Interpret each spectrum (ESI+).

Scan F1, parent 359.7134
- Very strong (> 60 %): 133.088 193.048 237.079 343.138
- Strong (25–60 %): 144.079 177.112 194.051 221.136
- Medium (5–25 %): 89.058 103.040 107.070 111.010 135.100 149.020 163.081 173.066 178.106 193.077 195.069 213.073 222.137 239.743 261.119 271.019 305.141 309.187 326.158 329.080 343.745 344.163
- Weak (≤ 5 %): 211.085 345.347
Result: Fragments with one fitting formula: 135.100 C6H15O3+, 89.058 C4H9O2+. No formula scored well. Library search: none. Retention time: 188 s.

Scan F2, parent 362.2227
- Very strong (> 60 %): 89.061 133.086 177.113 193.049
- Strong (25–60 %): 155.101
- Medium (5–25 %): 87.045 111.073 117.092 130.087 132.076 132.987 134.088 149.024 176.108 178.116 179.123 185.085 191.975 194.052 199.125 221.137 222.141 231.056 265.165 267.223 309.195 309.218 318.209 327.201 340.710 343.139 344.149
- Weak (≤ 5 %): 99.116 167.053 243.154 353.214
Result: Fragments with one fitting formula: 89.061 C4H9O2+, 87.045 C4H7O2+. No formula scored well. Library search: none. Retention time: 188 s.

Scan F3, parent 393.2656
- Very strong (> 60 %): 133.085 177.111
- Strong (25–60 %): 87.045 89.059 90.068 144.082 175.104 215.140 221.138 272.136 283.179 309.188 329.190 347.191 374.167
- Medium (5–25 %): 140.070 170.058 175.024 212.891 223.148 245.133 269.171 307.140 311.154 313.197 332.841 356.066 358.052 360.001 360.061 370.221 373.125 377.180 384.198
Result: Fragments with one fitting formula: 89.059 C4H9O2+, 87.045 C4H7O2+. No formula scored well. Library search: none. Retention time: 189 s.

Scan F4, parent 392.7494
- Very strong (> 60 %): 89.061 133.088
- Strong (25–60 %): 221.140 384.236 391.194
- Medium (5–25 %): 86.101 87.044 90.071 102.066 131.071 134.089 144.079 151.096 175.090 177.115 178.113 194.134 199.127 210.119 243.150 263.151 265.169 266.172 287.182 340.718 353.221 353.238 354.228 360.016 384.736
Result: Fragments with one fitting formula: 89.061 C4H9O2+, 87.044 C4H7O2+. No formula scored well. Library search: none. Retention time: 191 s.

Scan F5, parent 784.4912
- Very strong (> 60 %): 784.487 [C34H74NO18+ precursor]
- Medium (5–25 %): 89.060 [C4H9O2+] 133.087 [C6H13O3+] 177.112 [C8H17O4+] 767.451 768.462 [C33H70NO18+ loss of CH4]
- Weak (≤ 5 %): 86.101 131.070 [C6H11O3+] 134.093 157.085 [C8H13O3+] 176.099 216.098 219.132 228.124 [C11H18NO4+] 249.150 [C15H21O3+] 320.891 334.106 [C20H16NO4+] 353.195 [C19H29O6+] 368.147 421.253 [C31H33O+] 437.276 455.228 503.240 576.196 613.707 683.233 711.873 720.996 742.501 748.983 755.299 769.495 771.036 780.441 782.479 782.531
Result: Best ion formula, uncertain: C34H74NO18+. Retention time: 191 s.

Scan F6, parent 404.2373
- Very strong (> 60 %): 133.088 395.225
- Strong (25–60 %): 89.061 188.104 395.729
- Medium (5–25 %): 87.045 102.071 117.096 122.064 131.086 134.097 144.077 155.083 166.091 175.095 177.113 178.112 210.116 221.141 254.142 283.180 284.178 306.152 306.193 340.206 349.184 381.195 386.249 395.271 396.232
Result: Fragments with one fitting formula: 89.061 C4H9O2+, 87.045 C4H7O2+. No formula scored well. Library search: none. Retention time: 192 s.

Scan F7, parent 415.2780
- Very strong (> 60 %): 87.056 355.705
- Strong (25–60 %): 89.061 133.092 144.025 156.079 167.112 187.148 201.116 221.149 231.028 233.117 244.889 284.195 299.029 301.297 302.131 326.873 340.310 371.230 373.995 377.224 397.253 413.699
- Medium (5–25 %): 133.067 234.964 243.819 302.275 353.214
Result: Fragments with one fitting formula: 89.061 C4H9O2+, 87.056 C3H7N2O+. No formula scored well. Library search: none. Retention time: 193 s.

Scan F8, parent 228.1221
- Very strong (> 60 %): 228.123
- Strong (25–60 %): 135.079 141.959
- Medium (5–25 %): 97.100 [C7H13+]
Result: Best ion formula, uncertain: C9H19NNaO4+. Another ion of the same compound would help confirm this. Retention time: 193 s.

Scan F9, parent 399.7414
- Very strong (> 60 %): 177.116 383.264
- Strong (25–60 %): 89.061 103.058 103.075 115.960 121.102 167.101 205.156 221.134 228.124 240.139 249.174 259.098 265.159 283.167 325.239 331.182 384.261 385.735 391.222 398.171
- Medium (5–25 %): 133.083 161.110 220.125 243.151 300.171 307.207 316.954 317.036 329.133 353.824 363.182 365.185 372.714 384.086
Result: Fragments with one fitting formula: 121.102 C9H13+, 89.061 C4H9O2+. No formula scored well. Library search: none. Retention time: 194 s.

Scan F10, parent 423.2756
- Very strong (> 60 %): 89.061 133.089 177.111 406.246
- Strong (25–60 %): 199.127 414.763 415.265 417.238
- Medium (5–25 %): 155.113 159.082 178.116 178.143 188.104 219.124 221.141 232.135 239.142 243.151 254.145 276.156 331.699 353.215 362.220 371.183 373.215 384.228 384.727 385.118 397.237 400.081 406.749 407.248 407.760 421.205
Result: Precursor loses NH3 to 406.246. Fragments with one fitting formula: 89.061 C4H9O2+. No formula scored well. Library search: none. Retention time: 196 s.

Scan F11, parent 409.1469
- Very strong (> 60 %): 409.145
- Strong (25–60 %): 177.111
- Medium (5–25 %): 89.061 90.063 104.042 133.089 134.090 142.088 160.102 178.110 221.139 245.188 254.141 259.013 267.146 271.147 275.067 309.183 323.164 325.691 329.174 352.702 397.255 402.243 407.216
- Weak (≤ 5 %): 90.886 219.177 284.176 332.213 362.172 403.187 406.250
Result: Composition C18H26NaO9+; not identified further. Another ion of the same compound would help confirm this. Retention time: 196 s.

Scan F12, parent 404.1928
- Very strong (> 60 %): 177.114 193.048 [C10H9O4+]
- Strong (25–60 %): 89.058 175.093 387.162 [C18H27O9+ loss of NH3]
- Medium (5–25 %): 80.054 89.078 102.068 117.107 124.089 133.073 133.086 [C6H13O3+] 133.106 170.051 177.225 198.136 199.178 204.128 213.103 235.120 237.057 253.124 [C17H17O2+] 265.163 [C12H25O6+] 267.178 [C12H27O6+] 281.133 324.230 360.250 384.238 385.189 388.166 395.230
- Weak (≤ 5 %): 201.965 228.123 229.919 380.074
Result: Composition C18H30NO9+; not identified further. Class: Benzene and substituted derivatives. A better scan would help confirm this. Retention time: 196 s.

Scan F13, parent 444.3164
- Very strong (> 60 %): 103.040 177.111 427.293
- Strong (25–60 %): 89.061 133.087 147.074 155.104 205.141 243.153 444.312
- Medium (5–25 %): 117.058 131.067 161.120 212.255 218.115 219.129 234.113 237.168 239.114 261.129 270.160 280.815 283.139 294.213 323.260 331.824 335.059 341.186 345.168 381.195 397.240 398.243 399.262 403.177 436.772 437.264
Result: Precursor loses NH3 to 427.293, C2H7N to 399.262. Fragments with one fitting formula: 89.061 C4H9O2+. No formula scored well. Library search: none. Retention time: 200 s.

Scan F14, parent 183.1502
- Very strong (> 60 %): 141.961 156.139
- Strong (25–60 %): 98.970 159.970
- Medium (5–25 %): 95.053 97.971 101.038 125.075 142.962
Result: Likely formula C10H18N2O ([M+H]+, ion C10H19N2O+). Some main peaks are unassigned, so the spectrum may be mixed. Retention time: 201 s.

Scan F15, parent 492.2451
- Very strong (> 60 %): 89.061 [C4H9O2+] 133.087 [C6H13O3+] 177.113 [C8H17O4+]
- Strong (25–60 %): 175.098 [C8H15O4+] 193.050 [C10H9O4+] 221.138 [C10H21O5+]
- Medium (5–25 %): 80.057 87.044 [C4H7O2+] 90.071 124.081 125.000 134.086 144.078 155.104 178.122 [C11H16NO+] 195.130 219.128 232.937 237.073 [C12H13O5+] 243.153 249.170 [C12H25O5+] 265.169 281.100 283.174 [C12H27O7+] 284.179 289.935 309.317 311.081 327.204 377.191 [C21H29O6+] 475.228 476.219 483.274 490.277
- Weak (≤ 5 %): 235.116 [C10H19O6+] 279.201
Result: Best ion formula, uncertain: C22H38NO11+. Retention time: 206 s.

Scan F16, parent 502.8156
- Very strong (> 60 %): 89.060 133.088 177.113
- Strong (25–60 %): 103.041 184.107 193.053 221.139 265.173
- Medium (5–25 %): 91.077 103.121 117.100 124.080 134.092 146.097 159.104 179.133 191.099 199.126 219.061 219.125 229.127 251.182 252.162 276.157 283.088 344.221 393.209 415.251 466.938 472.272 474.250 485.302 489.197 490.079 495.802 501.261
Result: Fragments with one fitting formula: 117.100 C5H13N2O+, 103.121 C5H15N2+, 91.077 C4H11O2+, 89.060 C4H9O2+. No formula scored well. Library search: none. Retention time: 207 s.

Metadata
Species: Homo sapiens
Instrument: maXis
Preparation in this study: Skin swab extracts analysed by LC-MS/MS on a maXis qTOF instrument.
Material: skin swab extract
Study: skin swabs
Tags: skin swabs, lesions
MassIVE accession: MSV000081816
